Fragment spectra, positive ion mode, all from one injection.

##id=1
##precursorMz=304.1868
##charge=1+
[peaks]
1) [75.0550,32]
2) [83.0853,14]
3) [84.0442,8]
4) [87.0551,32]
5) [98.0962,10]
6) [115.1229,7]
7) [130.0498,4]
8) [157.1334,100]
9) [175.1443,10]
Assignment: Tentative composition C13H26N3O5+. This scan alone may not settle the call. Retention 2.0 min.
Candidates for C13H25N3O5 [M+H]+, with the chance of each: 9% Ala-Leu-Thr, CC(C)CC(NC(=O)C(C)N)C(=O)NC(C(=O)O)C(C)O | 6% Ala-Ile-Thr, CCC(C)C(NC(=O)C(C)N)C(=O)NC(C(=O)O)C(C)O | 4% Ile-Ala-Thr, CCC(C)C(N)C(=O)NC(C)C(=O)NC(C(=O)O)C(C)O | 4% Leu-Thr-Ala, CC(C)CC(N)C(=O)NC(C(=O)NC(C)C(=O)O)C(C)O | 77% something else

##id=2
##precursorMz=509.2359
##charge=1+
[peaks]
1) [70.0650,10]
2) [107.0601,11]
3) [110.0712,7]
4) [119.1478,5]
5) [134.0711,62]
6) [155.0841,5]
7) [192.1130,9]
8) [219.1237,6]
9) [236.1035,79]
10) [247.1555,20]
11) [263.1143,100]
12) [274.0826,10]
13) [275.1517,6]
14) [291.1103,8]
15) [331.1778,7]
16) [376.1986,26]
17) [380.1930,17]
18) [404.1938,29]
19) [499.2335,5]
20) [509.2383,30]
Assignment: Neutral losses: C5H7NO3 to 380.1930. Small ions: 134.0711 C7H8N3+, 110.0712 C5H8N3+, 107.0601 C6H7N2+, 70.0650 C4H8N+. No confident formula. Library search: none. Retention 2.1 min.

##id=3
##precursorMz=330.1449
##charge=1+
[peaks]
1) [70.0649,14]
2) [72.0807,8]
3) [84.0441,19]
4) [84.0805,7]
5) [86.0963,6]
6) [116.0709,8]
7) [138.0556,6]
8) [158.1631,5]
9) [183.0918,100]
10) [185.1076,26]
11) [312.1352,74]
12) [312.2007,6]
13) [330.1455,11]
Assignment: Main product ions: 185.1076 C12H13N2+, 183.0918 C12H11N2+, 116.0709 C5H10NO2+, 84.0441 C4H6NO+, 72.0807 C4H10N+, 70.0649 C4H8N+. Tentative composition C17H20N3O4+. Retention 2.1 min.

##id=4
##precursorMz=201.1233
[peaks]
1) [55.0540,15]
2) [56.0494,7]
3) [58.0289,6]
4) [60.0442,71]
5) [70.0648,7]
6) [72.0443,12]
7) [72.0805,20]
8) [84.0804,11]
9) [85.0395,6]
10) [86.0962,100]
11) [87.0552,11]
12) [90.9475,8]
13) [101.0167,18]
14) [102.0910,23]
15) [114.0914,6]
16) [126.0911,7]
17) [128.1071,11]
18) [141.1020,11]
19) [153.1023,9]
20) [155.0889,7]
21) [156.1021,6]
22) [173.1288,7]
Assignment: Neutral losses: C2H4O2 to 141.1020, C5H7NO3 to 72.0805. Main product ions: 102.0910 C5H12NO+, 86.0962 C5H12N+, 72.0805 C4H10N+, 60.0442 C2H6NO+. C9H17N2O3+; most likely C9H16N2O3 as [M+H]+. No structure assigned. Retention 2.1 min.
Candidates for C9H16N2O3 [M+H]+, with the chance of each: 16% CC(C)CC1N=C(O)C(CO)N=C1O | 84% something else

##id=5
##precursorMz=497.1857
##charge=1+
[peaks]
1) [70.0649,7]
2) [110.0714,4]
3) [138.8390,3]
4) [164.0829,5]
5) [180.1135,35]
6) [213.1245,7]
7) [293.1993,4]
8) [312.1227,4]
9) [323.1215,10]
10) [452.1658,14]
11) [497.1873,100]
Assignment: C19H30N4NaO10+; most likely C19H30N4O10 as [M+Na]+. No structure assigned. Class: Carboxylic acids and derivatives. This ion alone may not settle the call. Retention 2.1 min.

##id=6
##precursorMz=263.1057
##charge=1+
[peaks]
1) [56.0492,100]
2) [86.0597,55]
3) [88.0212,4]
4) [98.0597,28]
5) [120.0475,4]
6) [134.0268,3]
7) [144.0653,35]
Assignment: [M+H]+ of C10H18N2O4S, probably 2-acetamido-4-(2-acetamidoethylsulfanyl)butanoic acid, CC(=O)NCCSCCC(NC(C)=O)C(=O)O. Retention 2.0 min.
Candidates for C10H18N2O4S [M+H]+, with the chance of each: 71% 2-acetamido-4-(2-acetamidoethylsulfanyl)butanoic acid, CC(=O)NCCSCCC(NC(C)=O)C(=O)O | 29% something else

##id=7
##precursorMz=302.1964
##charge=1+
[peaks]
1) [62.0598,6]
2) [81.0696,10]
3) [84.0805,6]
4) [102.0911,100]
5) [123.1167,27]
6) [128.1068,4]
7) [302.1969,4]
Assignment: Main product ions: 123.1167 C9H15+, 102.0911 C5H12NO+, 81.0696 C6H9+, 62.0598 C2H8NO+. [M+H]+ of C15H27NO5; best candidate, uncertain: CC1(C)CC(OC(=O)CCC(=O)O)CC(C)(C)N1CCO. Retention 2.1 min.
Candidates for C15H27NO5 [M+H]+, with the chance of each: 65% CC1(C)CC(OC(=O)CCC(=O)O)CC(C)(C)N1CCO | 5% CC1(C)CC(O)CC(C)(C)N1CCOC(=O)CCC(=O)O | 4% CCON1C(C)(C)CC(OC(=O)CCC(=O)O)CC1(C)C | 3% CC(O)N1C(C)(C)CC(OC(=O)CCC(=O)O)CC1(C)C | 23% something else

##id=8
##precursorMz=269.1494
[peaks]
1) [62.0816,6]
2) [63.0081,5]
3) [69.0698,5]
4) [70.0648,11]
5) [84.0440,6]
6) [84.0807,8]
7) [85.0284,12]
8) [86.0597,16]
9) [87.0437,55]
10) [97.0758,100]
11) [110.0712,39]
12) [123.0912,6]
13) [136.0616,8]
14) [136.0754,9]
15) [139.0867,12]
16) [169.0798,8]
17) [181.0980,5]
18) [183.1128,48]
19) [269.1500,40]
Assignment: The ion is C13H21N2O4+. This scan alone may not settle the call. Retention 2.0 min.

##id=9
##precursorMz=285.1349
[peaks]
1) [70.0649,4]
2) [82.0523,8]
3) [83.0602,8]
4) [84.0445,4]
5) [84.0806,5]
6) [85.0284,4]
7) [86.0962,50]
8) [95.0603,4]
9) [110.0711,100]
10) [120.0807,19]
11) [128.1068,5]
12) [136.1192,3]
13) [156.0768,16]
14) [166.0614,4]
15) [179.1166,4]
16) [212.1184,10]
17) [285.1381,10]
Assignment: Main product ions: 212.1184 C13H14N3+, 156.0768 C6H10N3O2+, 120.0807 C8H10N+, 110.0711 C5H8N3+, 86.0962 C5H12N+, 83.0602 C4H7N2+. Tentatively CYCLO(-HIS-PHE), O=C1NC(Cc2cnc[nH]2)C(=O)NC1Cc1ccccc1 or a related isomer (C15H16N4O2, [M+H]+). Retention 2.2 min.
Candidates, with the chance of each: 62% CYCLO(-HIS-PHE), O=C1NC(Cc2cnc[nH]2)C(=O)NC1Cc1ccccc1 as [M+H]+ | 5% Phe-his, NC(Cc1ccccc1)C(=O)NC(Cc1cnc[nH]1)C(=O)O as [M+H-H2O]+ | 33% something else

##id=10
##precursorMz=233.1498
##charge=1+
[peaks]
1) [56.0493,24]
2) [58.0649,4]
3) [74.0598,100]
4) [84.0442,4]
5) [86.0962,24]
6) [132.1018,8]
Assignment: C10H21N2O4+; most likely C10H20N2O4 as [M+H]+. No structure assigned. Class: Carboxylic acids and derivatives. Retention 2.1 min.
Candidates for C10H20N2O4 [M+H]+, with the chance of each: 30% Threonylleucine, CC(C)CC(NC(=O)C(N)C(C)O)C(=O)O | 10% Thr-Ile, CCC(C)C(NC(=O)C(N)C(C)O)C(=O)O | 60% something else

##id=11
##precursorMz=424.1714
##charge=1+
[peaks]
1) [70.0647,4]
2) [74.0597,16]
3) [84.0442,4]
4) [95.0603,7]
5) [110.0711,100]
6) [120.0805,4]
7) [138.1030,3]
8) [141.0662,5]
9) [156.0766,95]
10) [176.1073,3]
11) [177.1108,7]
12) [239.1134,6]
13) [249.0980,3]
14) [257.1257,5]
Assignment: Peaks explained: 156.0766 C6H10N3O2+, 141.0662 C6H9N2O2+, 110.0711 C5H8N3+, 95.0603 C5H7N2+, 74.0597 C3H8NO+, 70.0647 C4H8N+. Tentative composition C19H26N3O8+. Retention 2.2 min.
Candidates for C19H25N3O8 [M+H]+, with the chance of each: 10% COc1cc(C(O)C(C(=O)NC(Cc2cnc[nH]2)C(=O)O)C(CO)CO)ccc1O (in silico) | 90% something else

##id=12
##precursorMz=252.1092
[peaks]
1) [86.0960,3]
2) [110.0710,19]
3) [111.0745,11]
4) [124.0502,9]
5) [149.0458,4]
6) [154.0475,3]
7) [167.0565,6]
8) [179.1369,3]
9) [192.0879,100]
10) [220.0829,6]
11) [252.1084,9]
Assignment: Neutral losses: C2H4O2 to 192.0879. Fragment formulas: 192.0879 C8H10N5O+, 124.0502 C5H6N3O+, 110.0710 C5H8N3+. C10H14N5O3+; most likely C10H13N5O3 as [M+H]+. No structure assigned. Retention 2.1 min.

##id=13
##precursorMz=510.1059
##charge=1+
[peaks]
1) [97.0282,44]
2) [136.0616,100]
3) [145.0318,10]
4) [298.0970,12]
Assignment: C16H25N5O10PS+; most likely C16H24N5O10PS as [M+H]+. No structure assigned. Retention 2.1 min.
Candidates for C16H24N5O10PS [M+H]+, with the chance of each: 11% CSCC1OC(n2cnc3c(=N)n(C4OC(COP(=O)(O)O)C(O)C4O)cnc32)C(O)C1O (in silico) | 89% something else

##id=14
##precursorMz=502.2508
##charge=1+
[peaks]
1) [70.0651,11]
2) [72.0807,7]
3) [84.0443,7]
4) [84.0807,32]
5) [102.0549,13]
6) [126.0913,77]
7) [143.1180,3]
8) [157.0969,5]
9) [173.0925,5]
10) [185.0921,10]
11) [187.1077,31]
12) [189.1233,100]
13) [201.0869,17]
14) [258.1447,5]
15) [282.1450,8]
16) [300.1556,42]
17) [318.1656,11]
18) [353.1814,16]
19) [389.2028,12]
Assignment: C21H36N5O9+; most likely C21H35N5O9 as [M+H]+. No structure assigned. This scan alone may not settle the call. Retention 2.2 min.

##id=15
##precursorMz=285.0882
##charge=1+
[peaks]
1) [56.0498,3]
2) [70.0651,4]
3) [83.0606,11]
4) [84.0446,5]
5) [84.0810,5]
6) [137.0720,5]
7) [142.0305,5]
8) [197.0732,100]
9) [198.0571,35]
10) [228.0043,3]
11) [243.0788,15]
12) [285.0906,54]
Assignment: Small ions: 84.0446 C4H6NO+, 83.0606 C4H7N2+. No confident formula. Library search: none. Retention 2.0 min.

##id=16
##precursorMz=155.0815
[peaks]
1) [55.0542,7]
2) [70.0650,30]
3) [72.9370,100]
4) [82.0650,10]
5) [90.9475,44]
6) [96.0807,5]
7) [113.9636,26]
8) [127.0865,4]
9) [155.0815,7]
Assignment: Tentative composition C7H11N2O2+. Much of the strong signal is not assigned to this ion. Retention 2.2 min.

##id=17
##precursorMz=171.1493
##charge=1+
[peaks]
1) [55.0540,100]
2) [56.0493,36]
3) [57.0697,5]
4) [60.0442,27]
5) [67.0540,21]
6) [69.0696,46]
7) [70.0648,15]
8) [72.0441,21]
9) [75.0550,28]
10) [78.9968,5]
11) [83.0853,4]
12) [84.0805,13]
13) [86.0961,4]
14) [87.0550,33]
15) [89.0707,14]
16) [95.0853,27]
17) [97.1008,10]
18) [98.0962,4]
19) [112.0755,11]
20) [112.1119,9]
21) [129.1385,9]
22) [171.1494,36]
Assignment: Neutral losses: C3H9N to 112.0755. Assigned ions: 69.0696 C5H9+, 55.0540 C4H7+. C9H19N2O+; most likely C9H18N2O as [M+H]+. No structure assigned. Retention 2.2 min.

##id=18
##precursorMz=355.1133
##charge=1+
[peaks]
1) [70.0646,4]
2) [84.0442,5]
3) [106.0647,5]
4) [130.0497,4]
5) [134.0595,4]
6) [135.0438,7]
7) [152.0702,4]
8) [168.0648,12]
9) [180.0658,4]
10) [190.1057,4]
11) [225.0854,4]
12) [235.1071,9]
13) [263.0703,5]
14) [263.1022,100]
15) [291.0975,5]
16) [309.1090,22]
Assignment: C15H19N2O8+; most likely C15H18N2O8 as [M+H]+. No structure assigned. Retention 2.0 min.

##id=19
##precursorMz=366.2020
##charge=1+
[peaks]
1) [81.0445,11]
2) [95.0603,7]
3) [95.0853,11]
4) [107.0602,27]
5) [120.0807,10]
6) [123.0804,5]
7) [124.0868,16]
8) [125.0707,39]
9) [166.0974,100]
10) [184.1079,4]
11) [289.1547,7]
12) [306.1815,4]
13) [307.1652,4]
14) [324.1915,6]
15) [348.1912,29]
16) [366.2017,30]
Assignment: Neutral losses: H2O to 348.1912. C18H28N3O5+; most likely C18H27N3O5 as [M+H]+. No structure assigned. This scan alone may not settle the call. Retention 2.2 min.
Candidates for C18H27N3O5 [M+H]+, with the chance of each: 12% Phe-Thr-Val, CC(C)C(NC(=O)C(NC(=O)C(N)Cc1ccccc1)C(C)O)C(=O)O | 6% Phe-Ser-Ile, CCC(C)C(NC(=O)C(CO)NC(=O)C(N)Cc1ccccc1)C(=O)O | 6% Phe-Ile-Ser, CCC(C)C(NC(=O)C(N)Cc1ccccc1)C(=O)NC(CO)C(=O)O | 6% Phe-Ser-Leu, CC(C)CC(NC(=O)C(CO)NC(=O)C(N)Cc1ccccc1)C(=O)O | 4% Phe-Leu-Ser, CC(C)CC(NC(=O)C(N)Cc1ccccc1)C(=O)NC(CO)C(=O)O | 66% something else

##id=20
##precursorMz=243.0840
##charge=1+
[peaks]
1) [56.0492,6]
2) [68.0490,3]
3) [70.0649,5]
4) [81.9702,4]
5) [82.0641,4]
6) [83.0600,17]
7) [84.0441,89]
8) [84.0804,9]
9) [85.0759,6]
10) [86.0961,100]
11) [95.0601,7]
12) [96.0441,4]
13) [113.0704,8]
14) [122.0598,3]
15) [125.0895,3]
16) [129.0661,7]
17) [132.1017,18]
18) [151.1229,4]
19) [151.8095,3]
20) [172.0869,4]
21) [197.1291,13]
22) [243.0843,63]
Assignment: Small ions: 113.0704 C5H9N2O+, 95.0601 C5H7N2+, 84.0804 C5H10N+, 84.0441 C4H6NO+, 83.0600 C4H7N2+. Commonly read as 84.0441 (glutamate or glutamine fragment), though other structures fit. No confident formula. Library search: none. Retention 2.0 min.

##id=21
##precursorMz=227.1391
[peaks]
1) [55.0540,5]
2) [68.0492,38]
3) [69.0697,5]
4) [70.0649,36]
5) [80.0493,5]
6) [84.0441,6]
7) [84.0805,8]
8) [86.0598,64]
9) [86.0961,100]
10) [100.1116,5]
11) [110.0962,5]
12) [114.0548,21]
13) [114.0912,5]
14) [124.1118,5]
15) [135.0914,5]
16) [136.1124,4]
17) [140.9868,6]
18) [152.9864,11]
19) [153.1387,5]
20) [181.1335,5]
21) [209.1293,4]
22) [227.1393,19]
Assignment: Peaks explained: 86.0961 C5H12N+, 86.0598 C4H8NO+. Tentatively cyclo(L-Leu-L-4-Hyp), CC(C)CC1NC(=O)C2CC(O)CN2C1=O or a related isomer (C11H18N2O3, [M+H]+). Retention 2.1 min.
Candidates for C11H18N2O3 [M+H]+, with the chance of each: 41% cyclo(L-Leu-L-4-Hyp), CC(C)CC1NC(=O)C2CC(O)CN2C1=O | 26% CC(C)CC1NC(=O)C2C(O)CCN2C1=O | 5% CCC(C)C1NC(=O)C2C(O)CCN2C1=O | 4% CCC(C)C1NC(=O)C2CCC(O)N2C1=O | 3% CC(C)CC1N=C(O)C2CCC(O)N2C1=O | 21% something else

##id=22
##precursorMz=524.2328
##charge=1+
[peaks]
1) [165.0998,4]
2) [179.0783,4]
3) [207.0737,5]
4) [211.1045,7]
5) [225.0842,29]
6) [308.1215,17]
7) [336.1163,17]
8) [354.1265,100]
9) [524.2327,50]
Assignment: C21H35N5NaO9+; most likely C21H35N5O9 as [M+Na]+. No structure assigned. Class: Polypeptides. This ion alone may not settle the call. Retention 2.2 min.

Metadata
Species: Amycolatopsis japonicum
Mass spectrometer: Orbitrap ID-X
Study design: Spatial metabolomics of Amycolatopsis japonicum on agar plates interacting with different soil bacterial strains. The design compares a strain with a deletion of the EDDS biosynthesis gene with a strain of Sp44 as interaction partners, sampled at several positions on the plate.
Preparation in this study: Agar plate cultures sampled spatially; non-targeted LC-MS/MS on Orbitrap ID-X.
Sample: setting: agar plate
Data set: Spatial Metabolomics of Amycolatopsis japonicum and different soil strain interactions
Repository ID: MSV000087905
